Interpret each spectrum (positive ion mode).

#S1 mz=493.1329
{"m_z": [161.1343, 175.0344, 245.0805, 246.0866, 332.0516, 433.2513, 493.1390], "y": [5, 5, 100, 15, 4, 5, 30], "annotation": ["", "", "C14H13O4+", "", "", "", "C23H25O12+ precursor"]}
Interpretation: Ion formula probably C23H25O12+. Confidence 0.60. Retention 3.7 min.

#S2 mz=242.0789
{"m_z": [115.0559, 123.0334, 128.0442, 128.0661, 129.0696, 132.0563, 146.0739, 155.0622, 160.0566, 161.0972, 175.0395, 184.0533, 185.0612, 186.0295, 187.0364, 188.0442, 189.0520, 199.0766, 201.0479, 203.0401, 203.0713, 212.0448, 213.0027, 213.0563, 215.0353, 227.0717, 230.0579, 242.0799], "y": [11, 5, 5, 5, 8, 9, 5, 4, 12, 4, 9, 25, 5, 5, 16, 5, 11, 15, 5, 7, 100, 38, 7, 9, 6, 33, 34, 14], "annotation": ["", "", "", "", "C10H9+", "", "", "", "", "C11H13O+ loss of CNNaO2", "C10H7O3+ loss of C2H6NNa", "", "C12H9O2+ loss of H4NNaO", "", "C9H8NaO3+ loss of C3H5N", "", "C9H10NaO3+ loss of C3H3N", "", "", "", "C12H11O3+ loss of H2NNa", "", "", "", "", "", "", "C12H13NNaO3+ precursor"]}
Interpretation: Ion formula probably C12H13NNaO3+. This scan alone may not settle the call. Confidence 0.71. Retention 3.9 min.

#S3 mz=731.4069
{"m_z": [136.0761, 169.1357, 197.1295, 221.0937, 256.1325, 322.1380, 354.6551, 355.1562, 376.6686, 377.1744, 490.2732, 500.2547, 518.2645, 615.3207, 664.3504, 686.3817, 692.3403, 693.3544, 696.3757, 697.3755, 708.3729, 714.3016, 714.3834, 715.3917, 716.3912], "y": [6, 25, 16, 6, 6, 4, 9, 4, 14, 9, 7, 6, 15, 8, 9, 7, 17, 5, 10, 5, 9, 6, 100, 27, 10], "annotation": ["C8H10NO+", "", "C10H17N2O2+", "C11H13N2O3+", "", "", "", "", "", "", "", "", "C25H36N5O7+", "C29H43N8O7+", "C34H46N7O7+ loss of CH9NO2", "", "", "", "C35H50N7O8+ loss of H2O + NH3", "", "", "", "C35H52N7O9+ loss of NH3", "", ""]}
Interpretation: C35H55N8O9+; most likely C35H51N7O9 as [M+NH4]+. No structure assigned. This scan alone may not settle the call. Confidence 0.77. Retention 3.6 min.

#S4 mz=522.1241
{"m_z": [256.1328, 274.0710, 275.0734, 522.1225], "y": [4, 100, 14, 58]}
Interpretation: Tentative formulas, best first: C15H30N3O13P2+ (score 0.08, explains 97%). Retention 3.7 min.

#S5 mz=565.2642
{"m_z": [159.1140, 167.0735, 183.1143, 189.0497, 223.1445, 247.1397, 284.1697, 287.1985, 323.0893, 337.1065, 339.1958, 381.2087, 399.2149, 417.2232, 423.2161, 441.2253, 443.2480, 445.2213, 459.2363, 460.2313, 469.2188, 487.2381, 488.2456, 505.2398, 505.2893, 510.1655, 548.1312, 565.2615], "y": [12, 15, 13, 13, 18, 13, 14, 16, 12, 24, 19, 18, 13, 16, 56, 37, 17, 14, 100, 34, 30, 22, 31, 32, 12, 14, 12, 43], "annotation": ["", "", "", "", "", "", "", "C19H27O2+", "", "", "C22H27O3+", "", "C24H31O5+", "", "C26H31O5+", "C26H33O6+", "", "C25H33O7+", "C26H35O7+", "", "C27H33O7+ loss of C2H8O4", "", "", "C27H37O9+ loss of C2H4O2", "", "", "", "C29H41O11+ precursor"]}
Interpretation: Ion formula probably C29H41O11+. Confidence 0.86. Retention 3.6 min.

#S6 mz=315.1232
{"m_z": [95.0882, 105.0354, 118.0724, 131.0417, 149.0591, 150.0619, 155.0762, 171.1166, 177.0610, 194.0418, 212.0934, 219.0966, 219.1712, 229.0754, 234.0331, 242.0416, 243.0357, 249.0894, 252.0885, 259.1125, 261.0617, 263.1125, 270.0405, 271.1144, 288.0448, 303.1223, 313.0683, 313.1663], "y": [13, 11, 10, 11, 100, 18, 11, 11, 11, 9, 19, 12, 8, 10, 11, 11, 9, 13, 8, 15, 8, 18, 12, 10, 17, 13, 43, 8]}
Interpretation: Ion formula probably C18H19O5+. Much of the strong signal is not assigned to this ion. Retention 3.7 min.

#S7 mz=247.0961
{"m_z": [131.0502, 172.0895, 189.0553, 201.0639, 229.0855, 247.0967], "y": [16, 5, 100, 5, 7, 33], "annotation": ["C9H7O+", "", "C11H9O3+ loss of C3H6O", "", "C14H13O3+ loss of H2O", "C14H15O4+ precursor"]}
Interpretation: [M+H]+ of C14H14O4; a weak lead is 7-methoxy-8-(3-oxobutyl)chromen-2-one, COc1ccc2ccc(=O)oc2c1CCC(C)=O or something close to it. Confidence 0.51. Retention 3.8 min.
Candidates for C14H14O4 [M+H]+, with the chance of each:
7-methoxy-8-(3-oxobutyl)chromen-2-one, COc1ccc2ccc(=O)oc2c1CCC(C)=O 42%
something else 58%

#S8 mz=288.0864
{"m_z": [107.0685, 141.0906, 177.1253, 186.0624, 187.0432, 191.0327, 199.0640, 216.0464, 217.0845, 227.0551, 229.0719, 229.0929, 230.0590, 233.0806, 257.1562, 258.0327, 267.0777, 272.1302, 273.0617, 274.0649, 286.1012, 286.2745, 288.0878], "y": [6, 5, 8, 5, 10, 8, 6, 7, 8, 5, 4, 11, 10, 6, 6, 5, 13, 7, 63, 5, 5, 5, 100], "annotation": ["", "", "", "", "", "C10H7O4+ loss of C5H7NO", "", "", "C13H13O3+ loss of C2HNO2", "", "", "", "", "C13H13O4+ loss of C2HNO", "", "", "", "", "", "", "", "", "C15H14NO5+ precursor"]}
Interpretation: C15H14NO5+; most likely C15H13NO5 as [M+H]+. No structure assigned. This scan alone may not settle the call. Confidence 0.92. Retention 3.7 min.

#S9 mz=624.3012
{"m_z": [170.0705, 181.0994, 199.1264, 221.0921, 251.1803, 309.1888, 317.1613, 337.0990, 338.1082, 355.2005, 361.1940, 381.2024, 405.2051, 415.2109, 423.2102, 441.2274, 451.2135, 459.2370, 469.2239, 481.2457, 487.2281, 488.2462, 525.2356, 547.2533, 548.2485, 607.2747, 621.9280, 622.0302], "y": [15, 15, 12, 11, 13, 17, 12, 53, 15, 13, 10, 14, 16, 16, 31, 16, 21, 17, 20, 11, 57, 43, 17, 21, 19, 15, 13, 100], "annotation": ["", "", "", "", "C19H23+", "C14H29O7+", "C15H25O7+", "", "C12H20NO10+", "", "", "", "", "C24H31O6+", "", "C26H33O6+", "", "C26H35O7+", "C20H37O12+", "C25H37O9+", "", "", "C26H37O11+ loss of C5H9NO", "C29H39O10+ loss of C2H7NO2", "C28H38NO10+ loss of C3H8O2", "C31H43O12+ loss of NH3", "", ""]}
Interpretation: Ion formula probably C31H46NO12+. Confidence 0.60. Retention 3.8 min.

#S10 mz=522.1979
{"m_z": [224.1121, 226.0843, 226.1243, 256.1335, 257.1382, 274.0700, 274.1436], "y": [6, 15, 4, 100, 18, 11, 23], "annotation": ["C8H18NO6+", "", "C15H16NO+", "C16H18NO2+", "", "C14H12NO5+", "C16H20NO3+"]}
Interpretation: C25H32NO11+; most likely C25H31NO11 as [M+H]+. No structure assigned. Confidence 0.76. Retention 3.7 min.
Candidates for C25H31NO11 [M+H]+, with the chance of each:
COc1c(C=CC(C)(C)OC2OC(COC(=O)CC(=O)O)C(O)C(O)C2O)c(=O)n(C)c2ccccc12 (in silico) 14%
something else 86%

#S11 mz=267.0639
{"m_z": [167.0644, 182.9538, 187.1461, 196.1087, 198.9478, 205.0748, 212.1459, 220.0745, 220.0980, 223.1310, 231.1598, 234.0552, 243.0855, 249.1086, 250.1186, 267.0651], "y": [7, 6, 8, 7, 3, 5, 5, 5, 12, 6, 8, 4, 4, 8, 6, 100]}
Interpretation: Ion formula C14H12NaO4+; adduct and structure open. This ion alone may not settle the call. Retention 3.8 min.

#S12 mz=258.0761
{"m_z": [173.0575, 184.0739, 186.0534, 187.0663, 189.0526, 200.0754, 201.0572, 202.0880, 205.0522, 214.0473, 215.0542, 216.0645, 217.0865, 226.1335, 227.0688, 229.0502, 230.0794, 243.0539, 244.0598, 258.0764], "y": [2, 1, 2, 2, 3, 1, 3, 2, 5, 1, 9, 2, 2, 1, 4, 6, 2, 27, 4, 100], "annotation": ["", "", "C11H8NO2+ loss of C3H4O2", "", "", "", "", "C12H12NO2+ loss of C2O2", "", "", "", "C12H10NO3+ loss of C2H2O", "", "", "", "C13H9O4+ loss of CH3N", "C13H12NO3+ loss of CO", "", "", "C14H12NO4+ precursor"]}
Interpretation: C14H12NO4+; most likely C14H11NO4 as [M+H]+. No structure assigned. Confidence 0.84. Retention 3.7 min.

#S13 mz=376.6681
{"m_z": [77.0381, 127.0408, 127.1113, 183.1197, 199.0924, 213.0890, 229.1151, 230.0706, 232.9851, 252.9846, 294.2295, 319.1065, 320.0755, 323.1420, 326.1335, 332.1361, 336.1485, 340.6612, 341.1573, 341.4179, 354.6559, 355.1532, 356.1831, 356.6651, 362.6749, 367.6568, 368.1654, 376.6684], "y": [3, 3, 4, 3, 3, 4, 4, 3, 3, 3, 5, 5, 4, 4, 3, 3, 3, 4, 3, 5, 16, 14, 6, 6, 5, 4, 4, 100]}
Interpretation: Reads as inorganic or metal-containing ion. This scan alone may not settle the call. Confidence 0.78. Retention 3.6 min.

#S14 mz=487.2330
{"m_z": [145.1028, 147.1172, 183.1135, 221.1324, 223.1466, 225.1633, 237.1628, 248.1224, 271.1600, 273.1546, 279.0994, 293.1620, 338.1532, 355.1874, 377.1776, 381.2033, 399.1814, 405.2108, 409.2197, 417.1932, 423.2148, 433.2092, 441.2289, 451.2128, 452.2176, 469.2227, 470.2255, 487.2343], "y": [18, 8, 17, 8, 11, 8, 8, 13, 10, 8, 8, 10, 8, 22, 12, 14, 8, 9, 9, 8, 29, 15, 19, 28, 13, 34, 10, 100], "annotation": ["", "C11H15+", "", "C17H17+", "C17H19+", "C17H21+", "C18H21+", "", "", "", "C18H15O3+", "C13H25O7+", "", "C22H27O4+", "C24H25O4+", "C24H29O4+", "C23H27O6+ loss of C4H8O2", "", "", "C23H29O7+ loss of C4H6O", "C26H31O5+ loss of CH2O2 + H2O", "", "C26H33O6+ loss of CH2O2", "C27H31O6+ loss of 2 H2O", "", "C27H33O7+ loss of H2O", "", "C27H35O8+ precursor"]}
Interpretation: Ion formula probably C27H35O8+. Confidence 0.84. Retention 3.8 min.

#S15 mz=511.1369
{"m_z": [109.1010, 133.0678, 179.0658, 183.0783, 205.0713, 213.0906, 219.1201, 230.0794, 243.1358, 245.0832, 246.1833, 247.0866, 257.1209, 266.1930, 266.9886, 267.0632, 268.0707, 270.1497, 281.0726, 281.1485, 307.1292, 353.0681, 371.0710, 372.2070, 418.1586, 455.2814, 499.1173, 509.2270], "y": [9, 10, 8, 9, 8, 11, 20, 10, 8, 10, 12, 9, 10, 9, 11, 100, 28, 7, 12, 7, 9, 9, 8, 18, 12, 8, 15, 22], "annotation": ["C8H13+", "", "", "C11H12NaO+", "C8H13O6+", "", "", "", "", "C14H13O4+", "", "", "", "", "", "", "", "", "", "", "", "C19H13O7+", "", "", "", "", "", ""]}
Interpretation: Ion formula probably C28H24NaO8+. This ion alone may not settle the call. Confidence 0.80. Retention 3.9 min.

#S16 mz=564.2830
{"m_z": [147.1257, 157.0969, 159.1187, 207.1224, 219.1002, 223.1486, 227.1434, 242.1215, 259.1705, 271.0460, 355.1899, 356.1998, 387.1891, 389.2087, 405.2043, 406.2077, 415.2035, 423.1756, 423.2207, 433.2052, 451.2105, 454.2791, 469.2181, 470.2297, 487.2346, 547.2540, 548.2689, 557.2128], "y": [17, 22, 12, 18, 11, 13, 15, 19, 16, 11, 15, 12, 13, 15, 19, 14, 14, 17, 26, 11, 34, 13, 57, 14, 58, 100, 12, 12], "annotation": ["", "", "", "C9H19O5+", "C13H15O3+", "C17H19+", "C16H19O+", "C8H20NO7+", "C17H23O2+", "C11H11O8+", "C22H27O4+", "", "", "C26H29O3+", "C26H29O4+", "C18H32NO9+", "", "", "C19H35O10+", "C20H33O10+", "C27H31O6+", "", "C27H33O7+ loss of C2H9NO3", "", "C27H35O8+ loss of C2H7NO2", "C29H39O10+ loss of NH3", "", ""]}
Interpretation: C29H42NO10+; most likely C29H38O10 as [M+NH4]+. No structure assigned. This scan alone may not settle the call. Confidence 0.72. Retention 3.7 min.
Candidates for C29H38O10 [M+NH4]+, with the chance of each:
C=C1C2CCC3(C)C(C4=CC(=O)OC4O)OC(=O)CC13OC1CC(OC(C)=O)C(C)(C)C(CC(=O)OC)C12C 11%
C=C1C2CCC3(C)C(C4=CC(O)OC4=O)OC(=O)CC13OC1CC(OC(C)=O)C(C)(C)C(CC(=O)OC)C12C 6%
Terreusterpene B, COC(=O)C1C2(C)CC3OC(=O)C4(CCC(OC(C)=O)C(C)(C)C34)C2=CC2(C)OC(C)(C(=O)OC)C(=O)C12C 3%
something else 80%

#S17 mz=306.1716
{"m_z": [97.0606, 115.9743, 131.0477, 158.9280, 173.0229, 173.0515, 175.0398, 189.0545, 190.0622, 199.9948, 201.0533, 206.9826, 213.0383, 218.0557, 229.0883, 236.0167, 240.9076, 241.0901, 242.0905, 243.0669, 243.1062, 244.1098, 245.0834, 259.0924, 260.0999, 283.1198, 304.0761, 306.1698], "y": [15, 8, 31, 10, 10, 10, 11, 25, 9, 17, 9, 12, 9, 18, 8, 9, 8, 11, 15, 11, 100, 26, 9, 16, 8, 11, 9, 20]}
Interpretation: Ion formula probably C17H24NO4+. Much of the strong signal is not assigned to this ion. Retention 3.9 min.

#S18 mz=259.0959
{"m_z": [126.0540, 127.0408, 135.0429, 145.0669, 174.0552, 175.0564, 184.0742, 186.0459, 189.0560, 201.0557, 203.0343, 205.0467, 213.0566, 213.0951, 214.0527, 215.0332, 215.0630, 216.0650, 217.0511, 227.0728, 229.0486, 230.0514, 231.0565, 241.0511, 243.0514, 244.0406, 244.0651, 259.0955], "y": [3, 3, 4, 2, 3, 3, 4, 3, 21, 8, 4, 4, 4, 3, 4, 3, 6, 3, 11, 6, 18, 4, 2, 3, 33, 4, 3, 100], "annotation": ["", "", "C8H7O2+", "", "", "", "", "", "C11H9O3+ loss of C4H6O", "C12H9O3+ loss of C3H6O", "C11H7O4+ loss of C4H8", "", "C13H9O3+ loss of C2H6O", "", "", "C12H7O4+ loss of C3H8", "", "", "C12H9O4+ loss of C3H6", "", "C13H9O4+ loss of C2H6", "", "", "", "", "", "", "C15H15O4+ precursor"]}
Interpretation: Ion formula C15H15O4+; adduct and structure open. Confidence 0.91. Retention 3.7 min.

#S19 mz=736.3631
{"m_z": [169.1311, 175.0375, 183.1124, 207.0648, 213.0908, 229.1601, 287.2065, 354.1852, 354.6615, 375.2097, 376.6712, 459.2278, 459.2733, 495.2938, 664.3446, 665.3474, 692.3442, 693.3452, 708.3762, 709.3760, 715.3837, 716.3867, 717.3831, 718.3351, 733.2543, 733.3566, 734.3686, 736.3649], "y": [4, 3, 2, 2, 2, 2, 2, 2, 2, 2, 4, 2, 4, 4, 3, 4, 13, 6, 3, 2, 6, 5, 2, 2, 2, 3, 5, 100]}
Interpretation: Ion formula C35H51N7NaO9+; adduct and structure open. This scan alone may not settle the call. Retention 3.6 min.

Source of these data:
Species: Citrus sinensis
MS platform: maXis 4G
Preparation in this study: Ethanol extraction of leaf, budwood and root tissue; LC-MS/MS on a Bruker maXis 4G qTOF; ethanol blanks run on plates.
Health: Sick
Disease rating: 3
Material: Roots
Setting: orchard grove
Extract: ethanol
Strain: Hamlin scion
Genotype: rootstock Swingle
Project: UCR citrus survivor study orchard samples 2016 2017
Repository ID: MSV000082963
